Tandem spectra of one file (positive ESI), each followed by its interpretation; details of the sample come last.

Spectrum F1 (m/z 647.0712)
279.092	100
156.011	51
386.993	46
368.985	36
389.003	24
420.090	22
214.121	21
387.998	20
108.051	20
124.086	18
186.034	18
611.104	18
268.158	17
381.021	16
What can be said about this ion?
Unknown. RT 3.3 min.

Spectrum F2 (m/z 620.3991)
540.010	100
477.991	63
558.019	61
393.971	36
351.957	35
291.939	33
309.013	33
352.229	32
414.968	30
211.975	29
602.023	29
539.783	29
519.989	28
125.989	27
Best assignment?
Unassigned. RT 5.8 min.

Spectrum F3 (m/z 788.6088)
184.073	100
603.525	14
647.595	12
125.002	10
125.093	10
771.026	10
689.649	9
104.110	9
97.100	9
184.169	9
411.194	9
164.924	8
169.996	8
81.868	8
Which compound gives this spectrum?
Ion formula probably C44H85NO8P+. The selected precursor is its M+2 isotope peak. (p = 0.58). RT 7.5 min.

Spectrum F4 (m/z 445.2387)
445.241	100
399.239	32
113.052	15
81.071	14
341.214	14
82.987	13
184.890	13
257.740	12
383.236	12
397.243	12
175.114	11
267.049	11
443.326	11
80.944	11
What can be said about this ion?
Unknown. RT 11.6 min.

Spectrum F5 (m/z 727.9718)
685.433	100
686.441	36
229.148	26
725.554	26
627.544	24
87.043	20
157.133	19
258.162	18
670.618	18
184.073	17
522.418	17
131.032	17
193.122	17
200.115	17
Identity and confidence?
By mass alone: 87.043 C4H7O2+. RT 13.0 min.

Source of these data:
Acquired on: maXis
Preparation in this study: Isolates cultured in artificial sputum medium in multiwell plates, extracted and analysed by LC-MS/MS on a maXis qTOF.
Study design: Cystic fibrosis bacterial and fungal isolates were grown in artificial sputum medium in plate format and profiled by LC-MS/MS. The design is a collection of isolates with blanks and mixed-culture controls, not a designed comparison.
Run type: pooled QC
Project: CF Strains ASM Media
Keywords: Cystic Fibrosis, isolates, pathogen
